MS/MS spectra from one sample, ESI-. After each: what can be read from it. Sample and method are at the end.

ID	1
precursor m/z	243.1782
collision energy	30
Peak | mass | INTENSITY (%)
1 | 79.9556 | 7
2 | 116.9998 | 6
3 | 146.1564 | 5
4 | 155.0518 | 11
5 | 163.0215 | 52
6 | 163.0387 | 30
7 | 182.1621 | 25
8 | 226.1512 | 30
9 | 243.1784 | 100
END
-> Neutral losses: NH3 to 226.1512. Best ion formula, uncertain: C13H24NO3-. What was isolated is the M+1 isotope of that ion. Retention 87 s.

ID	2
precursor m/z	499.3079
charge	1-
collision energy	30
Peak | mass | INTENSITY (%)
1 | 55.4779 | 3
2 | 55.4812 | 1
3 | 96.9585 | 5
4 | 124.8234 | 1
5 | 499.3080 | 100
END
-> The ion is C27H47O6S-. This scan alone may not settle the call. Retention 91 s.

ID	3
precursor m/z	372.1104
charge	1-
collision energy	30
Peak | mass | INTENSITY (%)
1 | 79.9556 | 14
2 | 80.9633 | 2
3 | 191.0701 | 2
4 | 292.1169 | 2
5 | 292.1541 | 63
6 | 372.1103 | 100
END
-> Neutral losses: SO3 to 292.1541. Likely formula C16H23NO7S ([M-H]-, ion C16H22NO7S-). (p = 0.85). Retention 84 s.

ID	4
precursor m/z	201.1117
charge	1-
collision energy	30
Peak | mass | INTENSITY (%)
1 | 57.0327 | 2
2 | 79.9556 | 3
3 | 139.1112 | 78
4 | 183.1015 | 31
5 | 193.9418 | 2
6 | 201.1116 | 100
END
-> [M-H]- of C10H18O4, probably Sebacic acid, O=C(O)CCCCCCCCC(=O)O. Class: Fatty Acyls. (p = 0.81). Retention 88 s.
Ranked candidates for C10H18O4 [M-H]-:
Sebacic acid, O=C(O)CCCCCCCCC(=O)O (81%)
not listed (19%)

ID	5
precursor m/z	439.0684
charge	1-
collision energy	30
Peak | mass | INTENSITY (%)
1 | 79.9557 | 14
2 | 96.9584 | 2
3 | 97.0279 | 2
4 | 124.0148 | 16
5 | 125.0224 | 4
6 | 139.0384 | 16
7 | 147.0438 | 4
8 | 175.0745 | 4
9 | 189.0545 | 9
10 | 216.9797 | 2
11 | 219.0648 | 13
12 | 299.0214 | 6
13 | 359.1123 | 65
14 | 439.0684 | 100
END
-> Likely formula C18H18O8S ([M+HCOO]-, ion C19H19O10S-). This ion alone may not settle the call. (p = 0.88). Retention 89 s.

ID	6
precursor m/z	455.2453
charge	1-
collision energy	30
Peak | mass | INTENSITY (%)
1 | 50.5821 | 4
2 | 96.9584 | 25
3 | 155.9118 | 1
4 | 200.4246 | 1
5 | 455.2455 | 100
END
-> Tentatively SLCA - Sulfolithocholic acid, CC(CCC(=O)O)C1CCC2C3CCC4CC(OS(=O)(=O)O)CCC4(C)C3CCC12C or a related isomer (C24H40O6S, [M-H]-). This scan alone may not settle the call. (p = 0.58). Retention 91 s.
Ranked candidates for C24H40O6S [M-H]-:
SLCA - Sulfolithocholic acid, CC(CCC(=O)O)C1CCC2C3CCC4CC(OS(=O)(=O)O)CCC4(C)C3CCC12C (40%)
not listed (60%)

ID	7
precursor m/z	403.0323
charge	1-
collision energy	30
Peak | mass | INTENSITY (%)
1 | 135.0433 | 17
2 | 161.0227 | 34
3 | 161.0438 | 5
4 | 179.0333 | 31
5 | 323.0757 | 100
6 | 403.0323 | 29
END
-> Neutral losses: SO3 to 323.0757. Best ion formula, uncertain: C15H15O11S-. (p = 0.64). Retention 87 s.
Ranked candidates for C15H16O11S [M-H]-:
O=C(C=Cc1ccc(O)c(O)c1)OCC(O)C1CC(OS(=O)(=O)O)C(=O)O1 (in silico) (7%)
O=C(C=Cc1ccc(O)c(O)c1)OCC(OS(=O)(=O)O)C1CC(O)C(=O)O1 (in silico) (3%)
not listed (90%)

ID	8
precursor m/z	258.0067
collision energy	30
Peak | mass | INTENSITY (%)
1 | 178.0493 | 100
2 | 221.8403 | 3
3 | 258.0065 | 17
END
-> Neutral losses: SO3 to 178.0493. Retention 89 s.

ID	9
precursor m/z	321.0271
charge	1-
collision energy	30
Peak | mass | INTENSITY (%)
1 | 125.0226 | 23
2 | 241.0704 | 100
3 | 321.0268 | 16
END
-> Neutral losses: SO3 to 241.0704. Best ion formula, uncertain: C11H13O9S-. (p = 0.67). Retention 87 s.

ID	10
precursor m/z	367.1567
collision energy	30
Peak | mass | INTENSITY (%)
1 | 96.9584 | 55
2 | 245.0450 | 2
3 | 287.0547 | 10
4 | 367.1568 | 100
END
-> [M-H]- of C19H28O5S; best candidate, uncertain: dehydroepiandrosterone sulfate, CC12CCC3C(CC=C4CC(OS(=O)(=O)O)CCC43C)C1CCC2=O. (p = 0.58). Retention 83 s.
Ranked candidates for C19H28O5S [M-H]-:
dehydroepiandrosterone sulfate, CC12CCC3C(CC=C4CC(OS(=O)(=O)O)CCC43C)C1CCC2=O (58%)
CC1CC2C(CC=C3CC(OS(=O)(=O)O)CCC32C)C2CCC(=O)C12 (7%)
CC12CCCCC1=CCC1C2CCC2(COS(=O)(=O)O)C(=O)CCC12 (4%)
not listed (31%)

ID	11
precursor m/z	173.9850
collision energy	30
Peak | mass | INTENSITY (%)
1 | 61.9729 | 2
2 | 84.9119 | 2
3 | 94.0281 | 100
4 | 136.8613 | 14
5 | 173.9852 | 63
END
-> Neutral losses: SO3 to 94.0281. Likely formula C5H5NO4S ([M-H]-, ion C5H4NO4S-). (p = 0.79). Retention 83 s.

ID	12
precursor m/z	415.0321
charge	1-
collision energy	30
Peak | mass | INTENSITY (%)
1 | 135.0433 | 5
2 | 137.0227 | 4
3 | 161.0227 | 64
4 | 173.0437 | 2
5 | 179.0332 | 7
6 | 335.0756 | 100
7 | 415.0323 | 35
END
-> Neutral losses: SO3 to 335.0756. Best ion formula, uncertain: C16H15O11S-. (p = 0.58). Retention 85 s.
Ranked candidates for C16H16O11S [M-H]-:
O=C(C=Cc1ccc(O)c(O)c1)OC1CC(C(=O)O)=CC(O)C1OS(=O)(=O)O (27%)
not listed (73%)

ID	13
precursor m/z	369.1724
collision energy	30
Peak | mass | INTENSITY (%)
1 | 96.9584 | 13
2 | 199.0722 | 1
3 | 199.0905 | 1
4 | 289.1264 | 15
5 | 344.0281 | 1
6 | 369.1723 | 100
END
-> Best ion formula, uncertain: C19H29O5S-. Retention 86 s.

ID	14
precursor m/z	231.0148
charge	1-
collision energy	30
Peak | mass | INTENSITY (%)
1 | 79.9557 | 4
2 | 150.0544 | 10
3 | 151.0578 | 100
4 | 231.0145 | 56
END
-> Neutral losses: SO3 to 151.0578. The ion is C8H8NO5S-. What was isolated is the M+1 isotope of that ion. Retention 90 s.

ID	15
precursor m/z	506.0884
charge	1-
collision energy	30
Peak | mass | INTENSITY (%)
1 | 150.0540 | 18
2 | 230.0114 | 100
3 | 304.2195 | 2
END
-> Tentative formulas, best first: C26H20NO8S-, score 0.09. Retention 91 s.

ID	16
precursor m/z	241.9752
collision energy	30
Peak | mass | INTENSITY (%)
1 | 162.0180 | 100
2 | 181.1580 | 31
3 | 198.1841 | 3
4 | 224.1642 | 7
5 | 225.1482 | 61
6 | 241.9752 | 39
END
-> Neutral losses: SO3 to 162.0180. Best ion formula, uncertain: C8H4NO6S-. (p = 0.84) The spectrum may be mixed. Retention 86 s.
Ranked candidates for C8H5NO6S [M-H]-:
(2,3-dioxo-1H-indol-5-yl) hydrogen sulfate, O=C1Nc2ccc(OS(=O)(=O)O)cc2C1=O (16%)
(1,3-dioxoisoindol-2-yl) hydrogen sulfate, O=C1c2ccccc2C(=O)N1OS(=O)(=O)O (6%)
O=C1NC(=O)c2cc(OS(=O)(=O)O)ccc21 (in silico) (3%)
not listed (75%)

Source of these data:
Source: Homo sapiens
Mass spectrometer: Thermo Q Exactive Plus Orbitrap
Preparation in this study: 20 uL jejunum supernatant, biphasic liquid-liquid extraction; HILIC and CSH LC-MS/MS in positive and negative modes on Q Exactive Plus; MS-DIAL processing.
Method: HILIC, negative mode
Material: jejunum lumen supernatant
Time: time point 16
This injection: factor: Time point 16
Dataset: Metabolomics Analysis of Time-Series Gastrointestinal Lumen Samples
